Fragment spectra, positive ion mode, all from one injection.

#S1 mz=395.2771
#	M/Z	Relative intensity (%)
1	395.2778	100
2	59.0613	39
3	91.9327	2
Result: The ion is C21H40NaO5+. Another ion of the same compound would help confirm this. tR 3.4 min.

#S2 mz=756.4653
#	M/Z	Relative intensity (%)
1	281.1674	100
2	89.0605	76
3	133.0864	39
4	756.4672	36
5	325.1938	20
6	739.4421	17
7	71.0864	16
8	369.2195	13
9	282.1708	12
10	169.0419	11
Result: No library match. Formula: undetermined. Precursor loses NH3 to 739.4421. Low-mass fragments fit 89.0605 C4H9O2+, 71.0864 C5H11+. Commonly read as 89.0605 (polyethylene glycol unit), though other structures fit. tR 3.4 min.

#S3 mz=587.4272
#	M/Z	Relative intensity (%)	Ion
1	59.0614	100	C2H7N2+
2	184.0739	28
3	104.1077	24	C5H14NO+
4	86.0973	7	C5H12N+
5	102.1285	7	C6H16N+
6	60.0818	4
7	88.1129	4
8	587.4249	3	C31H59N2O8+ (precursor)
Result: Best ion formula, uncertain: C31H59N2O8+. Another ion of the same compound would help confirm this. tR 3.4 min.

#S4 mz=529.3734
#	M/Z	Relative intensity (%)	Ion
1	59.0613	100
2	88.1129	73
3	71.0864	67	C5H11+
4	57.0709	48	C4H9+
5	85.1020	48	C6H13+
6	89.0605	47
7	133.0865	25
8	311.2592	22	C19H35O3+
9	101.0603	22	C5H9O2+
10	129.0550	21	C6H9O3+
Result: Best ion formula, uncertain: C29H53O8+. tR 3.4 min.

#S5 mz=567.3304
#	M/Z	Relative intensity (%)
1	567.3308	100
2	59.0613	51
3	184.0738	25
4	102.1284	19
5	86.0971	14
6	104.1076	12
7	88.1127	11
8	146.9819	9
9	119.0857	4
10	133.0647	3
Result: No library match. Formula: undetermined. Low-mass fragments fit 104.1076 C5H14NO+, 102.1284 C6H16N+, 88.1127 C5H14N+, 86.0971 C5H12N+, 59.0613 C2H7N2+. Commonly read as 104.1076 (choline), though other structures fit. tR 3.4 min.

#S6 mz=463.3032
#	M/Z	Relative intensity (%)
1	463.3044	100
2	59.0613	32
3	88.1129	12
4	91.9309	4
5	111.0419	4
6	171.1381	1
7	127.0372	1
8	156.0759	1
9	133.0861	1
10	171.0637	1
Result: The ion is C25H44NaO6+. Another ion of the same compound would help confirm this. tR 3.4 min.

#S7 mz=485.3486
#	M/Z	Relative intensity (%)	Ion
1	59.0614	100
2	88.1129	67
3	89.0605	65
4	71.0865	39	C5H11+
5	85.1021	36	C6H13+
6	121.0652	35	C8H9O+
7	57.0707	27	C4H9+
8	133.0866	26
9	359.2063	26	C18H31O7+ (C9H18 lost)
10	165.0916	20	C10H13O2+
Result: The ion is C27H49O7+. Likely class: Benzene and substituted derivatives. tR 3.4 min.

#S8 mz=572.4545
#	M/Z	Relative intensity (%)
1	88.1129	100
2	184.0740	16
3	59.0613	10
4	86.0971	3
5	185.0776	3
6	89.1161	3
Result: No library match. Formula: undetermined. Low-mass fragments fit 88.1129 C5H14N+, 59.0613 C2H7N2+. tR 3.4 min.

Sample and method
Organism: Homo sapiens
Instrument: Q-Exactive
Preparation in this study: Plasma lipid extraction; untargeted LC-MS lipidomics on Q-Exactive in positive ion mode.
Material: plasma
Clinical group: early-stage lung cancer
Method: positive mode LC-MS, Q-Exactive
Dataset: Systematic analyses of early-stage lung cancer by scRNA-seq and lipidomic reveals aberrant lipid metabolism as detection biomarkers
